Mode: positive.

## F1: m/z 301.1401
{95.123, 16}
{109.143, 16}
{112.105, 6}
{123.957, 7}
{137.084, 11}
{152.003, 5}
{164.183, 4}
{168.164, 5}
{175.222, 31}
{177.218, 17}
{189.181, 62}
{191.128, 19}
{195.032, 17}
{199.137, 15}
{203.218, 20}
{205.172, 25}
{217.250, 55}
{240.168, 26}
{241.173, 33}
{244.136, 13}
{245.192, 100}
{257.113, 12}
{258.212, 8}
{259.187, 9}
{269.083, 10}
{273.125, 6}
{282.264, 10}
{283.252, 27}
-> Ion formula probably C16H22NaO4+. This scan alone may not settle the call. tR 1721 s.

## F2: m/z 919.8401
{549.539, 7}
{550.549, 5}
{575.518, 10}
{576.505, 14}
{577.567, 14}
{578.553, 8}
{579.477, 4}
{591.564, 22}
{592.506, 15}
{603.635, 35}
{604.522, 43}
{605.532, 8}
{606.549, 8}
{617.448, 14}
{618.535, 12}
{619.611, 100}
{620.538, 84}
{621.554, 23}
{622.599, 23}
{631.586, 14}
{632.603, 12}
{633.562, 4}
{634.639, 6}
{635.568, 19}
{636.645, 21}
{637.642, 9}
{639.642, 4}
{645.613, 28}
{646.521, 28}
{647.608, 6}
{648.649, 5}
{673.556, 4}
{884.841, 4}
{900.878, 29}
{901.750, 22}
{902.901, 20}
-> Ion formula probably C57H111N2O6+. This scan alone may not settle the call. Confidence 0.78. tR 1716 s.
Assigned peaks: 577.567: C37H73N2O2+ | 592.506: C37H68O5+• | 618.535: C38H70N2O4+• | 619.611: C40H79N2O2+ | 620.538: C39H72O5+• | 621.554: C38H73N2O4+ | 631.586: C38H79O6+ | 645.613: C38H81N2O5+ | 647.608: C41H79N2O3+

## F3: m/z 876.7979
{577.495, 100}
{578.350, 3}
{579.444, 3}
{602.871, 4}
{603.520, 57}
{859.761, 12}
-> Ion formula C55H106NO6+; adduct and structure open. Much of the strong signal is not assigned to this ion. tR 1734 s.

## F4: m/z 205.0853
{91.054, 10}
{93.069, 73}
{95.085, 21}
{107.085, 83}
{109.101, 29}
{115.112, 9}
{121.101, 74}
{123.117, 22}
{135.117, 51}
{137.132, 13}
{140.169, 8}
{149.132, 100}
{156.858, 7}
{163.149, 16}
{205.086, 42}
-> Ion formula C12H13O3+; adduct and structure open. tR 1748 s.

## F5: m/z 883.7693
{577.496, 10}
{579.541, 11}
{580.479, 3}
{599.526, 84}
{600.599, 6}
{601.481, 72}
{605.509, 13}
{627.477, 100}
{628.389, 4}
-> Ion formula C55H104NaO6+; adduct and structure open. This scan alone may not settle the call. Confidence 0.97. tR 1717 s.
Assigned peaks: 599.526: C36H71O6+ | 601.481: C36H66NaO5+ | 605.509: C36H70NaO5+

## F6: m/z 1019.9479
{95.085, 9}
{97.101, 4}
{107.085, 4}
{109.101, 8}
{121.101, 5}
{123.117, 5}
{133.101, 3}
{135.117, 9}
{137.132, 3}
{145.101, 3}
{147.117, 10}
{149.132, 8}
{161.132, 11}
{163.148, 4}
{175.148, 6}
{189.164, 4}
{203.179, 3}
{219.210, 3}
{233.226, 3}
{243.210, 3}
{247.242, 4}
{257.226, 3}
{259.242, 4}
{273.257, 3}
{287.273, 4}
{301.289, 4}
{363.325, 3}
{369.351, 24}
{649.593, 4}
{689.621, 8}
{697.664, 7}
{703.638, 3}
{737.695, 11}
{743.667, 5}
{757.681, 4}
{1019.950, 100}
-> C72H123O2+; most likely C72H122O2 as [M+H]+. No structure assigned. This scan alone may not settle the call. Confidence 0.71. tR 1743 s.
Candidates for C72H122O2 [M+H]+, with the chance of each: CC(C)CCCC(C)C1CCC2C3CC=C4CC(CCCCCCCCC=CCCCCCCCC(=O)OC5CCC6(C)C(=CCC7C6CCC6(C)C(C(C)CCCC(C)C)CCC76)C5)CCC4(C)C3CCC12C 25% | not listed 75%
Assigned peaks: 95.085: C7H11+ | 97.101: C7H13+ | 107.085: C8H11+ | 109.101: C8H13+ | 121.101: C9H13+ | 123.117: C9H15+ | 133.101: C10H13+ | 135.117: C10H15+ | 137.132: C10H17+ | 145.101: C11H13+ | 147.117: C11H15+ | 149.132: C11H17+ | 161.132: C12H17+ | 163.148: C12H19+ | 175.148: C13H19+ | 189.164: C14H21+ | 203.179: C15H23+ | 219.210: C16H27+ | 233.226: C17H29+ | 243.210: C18H27+ | 247.242: C18H31+ | 257.226: C19H29+ | 259.242: C19H31+ | 273.257: C20H33+ | 287.273: C21H35+ | 301.289: C22H37+ | 363.325: C24H43O2+ | 369.351: C27H45+ | 649.593: C45H77O2+ | 689.621: C48H81O2+ | 697.664: C51H85+ | 703.638: C49H83O2+ | 737.695: C54H89+ | 743.667: C52H87O2+ | 1019.950: precursor

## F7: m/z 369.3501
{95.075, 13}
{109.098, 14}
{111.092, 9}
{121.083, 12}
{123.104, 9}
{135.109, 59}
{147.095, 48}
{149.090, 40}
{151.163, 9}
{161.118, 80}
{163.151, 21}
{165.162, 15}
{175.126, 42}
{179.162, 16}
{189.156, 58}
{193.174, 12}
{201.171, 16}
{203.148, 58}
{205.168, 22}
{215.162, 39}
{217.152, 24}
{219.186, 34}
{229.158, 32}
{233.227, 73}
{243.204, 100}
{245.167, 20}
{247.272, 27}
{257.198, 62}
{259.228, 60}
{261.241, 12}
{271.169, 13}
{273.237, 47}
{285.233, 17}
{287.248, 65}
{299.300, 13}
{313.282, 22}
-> Ion formula probably C27H45+. This scan alone may not settle the call. Much of the strong signal is not assigned to this ion. tR 1743 s.

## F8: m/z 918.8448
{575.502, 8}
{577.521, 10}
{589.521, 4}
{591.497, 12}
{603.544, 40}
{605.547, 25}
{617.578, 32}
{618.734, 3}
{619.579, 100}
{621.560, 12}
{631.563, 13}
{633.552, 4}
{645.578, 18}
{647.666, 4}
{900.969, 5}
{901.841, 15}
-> Ion formula C58H112NO6+; adduct and structure open. tR 1736 s.

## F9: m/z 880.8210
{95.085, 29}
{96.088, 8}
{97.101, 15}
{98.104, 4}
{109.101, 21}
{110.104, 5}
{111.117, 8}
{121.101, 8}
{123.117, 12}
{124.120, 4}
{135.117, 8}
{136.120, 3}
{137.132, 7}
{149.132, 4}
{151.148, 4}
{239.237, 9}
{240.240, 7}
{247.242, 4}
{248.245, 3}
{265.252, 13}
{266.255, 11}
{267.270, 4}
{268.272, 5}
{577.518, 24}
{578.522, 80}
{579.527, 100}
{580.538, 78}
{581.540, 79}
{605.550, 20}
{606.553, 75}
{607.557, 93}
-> Ion formula C55H108NO6+; adduct and structure open. The selected precursor is its M+2 isotope peak. tR 1713 s.

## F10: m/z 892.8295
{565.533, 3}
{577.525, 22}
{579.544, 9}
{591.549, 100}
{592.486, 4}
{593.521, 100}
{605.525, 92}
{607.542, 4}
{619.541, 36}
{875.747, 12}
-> Ion formula C56H110NO6+; adduct and structure open. This scan alone may not settle the call. Much of the strong signal is not assigned to this ion. tR 1735 s.

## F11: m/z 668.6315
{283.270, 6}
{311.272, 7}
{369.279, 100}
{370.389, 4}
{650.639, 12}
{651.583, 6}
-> Ion formula probably C45H82NO2+. This scan alone may not settle the call. Much of the strong signal is not assigned to this ion. tR 1739 s.

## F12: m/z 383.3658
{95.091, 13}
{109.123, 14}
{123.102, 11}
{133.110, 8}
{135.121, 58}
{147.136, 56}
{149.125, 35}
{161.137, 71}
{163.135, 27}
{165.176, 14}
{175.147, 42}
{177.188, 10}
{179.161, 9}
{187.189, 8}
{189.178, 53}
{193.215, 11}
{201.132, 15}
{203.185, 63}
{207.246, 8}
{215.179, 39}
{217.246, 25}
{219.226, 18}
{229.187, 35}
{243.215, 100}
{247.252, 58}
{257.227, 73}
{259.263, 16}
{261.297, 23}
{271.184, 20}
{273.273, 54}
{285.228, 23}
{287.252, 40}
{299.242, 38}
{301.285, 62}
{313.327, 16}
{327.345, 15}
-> Ion formula C28H47+; adduct and structure open. This scan alone may not settle the call. Much of the strong signal is not assigned to this ion. tR 1715 s.

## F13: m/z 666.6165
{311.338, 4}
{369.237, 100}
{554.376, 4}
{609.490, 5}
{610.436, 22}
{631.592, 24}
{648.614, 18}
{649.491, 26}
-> Ion formula probably C45H80NO2+. This scan alone may not settle the call. Much of the strong signal is not assigned to this ion. tR 1723 s.

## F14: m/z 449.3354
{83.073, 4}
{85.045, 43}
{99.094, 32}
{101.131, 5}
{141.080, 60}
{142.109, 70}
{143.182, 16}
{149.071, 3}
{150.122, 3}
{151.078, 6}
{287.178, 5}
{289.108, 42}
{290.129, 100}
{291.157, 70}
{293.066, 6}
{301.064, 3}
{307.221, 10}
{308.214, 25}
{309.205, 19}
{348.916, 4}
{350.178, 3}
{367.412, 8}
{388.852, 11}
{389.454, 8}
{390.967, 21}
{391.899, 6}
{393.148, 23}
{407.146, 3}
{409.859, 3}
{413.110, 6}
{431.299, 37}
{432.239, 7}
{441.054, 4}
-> Ion formula probably C26H45N2O4+. This scan alone may not settle the call. Much of the strong signal is not assigned to this ion. tR 1728 s.

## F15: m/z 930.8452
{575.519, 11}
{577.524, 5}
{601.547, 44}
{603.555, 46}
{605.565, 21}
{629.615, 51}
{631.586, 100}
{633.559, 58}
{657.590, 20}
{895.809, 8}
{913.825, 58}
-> Ion formula probably C59H112NO6+. tR 1719 s.

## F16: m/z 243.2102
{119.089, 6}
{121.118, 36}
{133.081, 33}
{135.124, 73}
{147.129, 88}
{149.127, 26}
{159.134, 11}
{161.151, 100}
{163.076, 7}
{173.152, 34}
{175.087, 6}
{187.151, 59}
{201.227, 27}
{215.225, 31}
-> Ion formula C18H27+; adduct and structure open. This scan alone may not settle the call. Much of the strong signal is not assigned to this ion. tR 1747 s.

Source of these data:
Sample origin: Homo sapiens
Preparation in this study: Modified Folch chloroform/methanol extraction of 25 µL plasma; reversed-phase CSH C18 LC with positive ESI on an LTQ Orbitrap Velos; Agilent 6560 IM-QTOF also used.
Extract: modified Folch chloroform/methanol
Material: plasma
Method: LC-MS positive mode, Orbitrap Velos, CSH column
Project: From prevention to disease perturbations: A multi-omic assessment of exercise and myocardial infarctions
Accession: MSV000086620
